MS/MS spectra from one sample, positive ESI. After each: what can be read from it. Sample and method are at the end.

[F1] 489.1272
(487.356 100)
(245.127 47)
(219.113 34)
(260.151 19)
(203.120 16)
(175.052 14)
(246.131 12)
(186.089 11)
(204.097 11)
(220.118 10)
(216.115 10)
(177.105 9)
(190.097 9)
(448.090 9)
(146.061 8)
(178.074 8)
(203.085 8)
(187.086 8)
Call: Ion formula C21H22ClN6O6+; adduct and structure open. Elutes at 9.1 min.

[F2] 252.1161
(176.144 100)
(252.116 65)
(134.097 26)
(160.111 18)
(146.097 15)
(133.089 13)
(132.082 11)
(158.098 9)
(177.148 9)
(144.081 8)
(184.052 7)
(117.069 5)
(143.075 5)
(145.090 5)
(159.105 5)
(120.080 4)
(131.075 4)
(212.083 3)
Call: Tentative formulas, best first: C12H18N3OS+ (95% of fragment height). Elutes at 14.2 min.

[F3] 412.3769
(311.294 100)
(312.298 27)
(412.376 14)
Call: Ion formula probably C25H50NO3+. (p = 0.74). Elutes at 9.2 min.
Annotated peaks: 311.294 = C20H39O2+; 412.376 = C25H50NO3+ precursor
Candidates for C25H50NO3 [M]+, with the chance of each: 2-(4-methylmorpholin-4-ium-4-yl)ethyl octadecanoate, CCCCCCCCCCCCCCCCCC(=O)OCC[N+]1(C)CCOCC1: 0.24; other: 0.76

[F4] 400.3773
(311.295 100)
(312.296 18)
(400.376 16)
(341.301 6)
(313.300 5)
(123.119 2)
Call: [M]+ of C24H50NO3; a weak lead is 2-hydroxyethyl-dimethyl-(2-octadecanoyloxyethyl)azanium, CCCCCCCCCCCCCCCCCC(=O)OCC[N+](C)(C)CCO or something close to it. (p = 0.59). Elutes at 9.0 min.
Annotated peaks: 311.295 = C20H39O2+ loss of C4H11NO; 400.376 = C24H50NO3+ precursor
Candidates for C24H50NO3 [M]+, with the chance of each: 2-hydroxyethyl-dimethyl-(2-octadecanoyloxyethyl)azanium, CCCCCCCCCCCCCCCCCC(=O)OCC[N+](C)(C)CCO: 0.59; other: 0.41

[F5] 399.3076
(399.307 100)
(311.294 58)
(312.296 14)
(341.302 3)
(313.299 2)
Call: [M+Na]+ of C21H44O5; a weak lead is 2-[2-[2-(2-tridecan-7-yloxyethoxy)ethoxy]ethoxy]ethanol, CCCCCCC(CCCCCC)OCCOCCOCCOCCO or something close to it. Class: Organooxygen compounds. This ion alone may not settle the call. (p = 0.52). Elutes at 9.0 min.
Annotated peaks: 311.294 = C20H39O2+ loss of CH5NaO3; 341.302 = C21H41O3+ loss of H3NaO2; 399.307 = C21H44NaO5+ precursor

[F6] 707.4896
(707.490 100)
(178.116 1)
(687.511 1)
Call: Ion formula C35H72NaO12+; adduct and structure open. This ion alone may not settle the call. Elutes at 8.8 min.

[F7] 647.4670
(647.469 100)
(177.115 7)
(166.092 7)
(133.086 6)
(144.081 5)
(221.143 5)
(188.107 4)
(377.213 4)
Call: Ion formula probably C33H68NaO10+. A better scan would help confirm this. Elutes at 9.8 min.

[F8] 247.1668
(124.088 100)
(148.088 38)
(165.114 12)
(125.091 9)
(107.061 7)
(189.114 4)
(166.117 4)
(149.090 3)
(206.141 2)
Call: Ion formula probably C12H19N6+. (p = 0.74). Elutes at 14.2 min.
Annotated peaks: 107.061 = C6H7N2+; 124.088 = C6H10N3+; 148.088 = C8H10N3+ loss of C4H9N3; 165.114 = C8H13N4+ loss of C4H6N2; 189.114 = C10H13N4+ loss of C2H6N2

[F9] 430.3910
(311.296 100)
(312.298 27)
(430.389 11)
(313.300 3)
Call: [M]+ of C25H52NO4; a weak lead is bis(2-hydroxyethyl)-methyl-(2-octadecanoyloxyethyl)azanium, CCCCCCCCCCCCCCCCCC(=O)OCC[N+](C)(CCO)CCO or something close to it. (p = 0.62). Elutes at 8.7 min.
Annotated peaks: 311.296 = C20H39O2+; 430.389 = C25H52NO4+ precursor
Candidates, with the chance of each: bis(2-hydroxyethyl)-methyl-(2-octadecanoyloxyethyl)azanium, CCCCCCCCCCCCCCCCCC(=O)OCC[N+](C)(CCO)CCO as [M]+: 0.62; 2-(2-prop-2-enoxyethoxy)ethyl octadecanoate, C=CCOCCOCCOC(=O)CCCCCCCCCCCCCCCCC as [M+NH4]+: 0.04; 2-[2-[2-(methylamino)ethoxy]ethoxy]ethyl octadecanoate, CCCCCCCCCCCCCCCCCC(=O)OCCOCCOCCNC as [M+H]+: 0.03; other: 0.31

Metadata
Study organism: Homo sapiens
Mass spectrometer: maXis
Preparation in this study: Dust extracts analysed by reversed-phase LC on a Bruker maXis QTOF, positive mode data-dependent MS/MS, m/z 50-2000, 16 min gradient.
Material: child mattress dust
Health: no asthma
Title: Mattress Dust
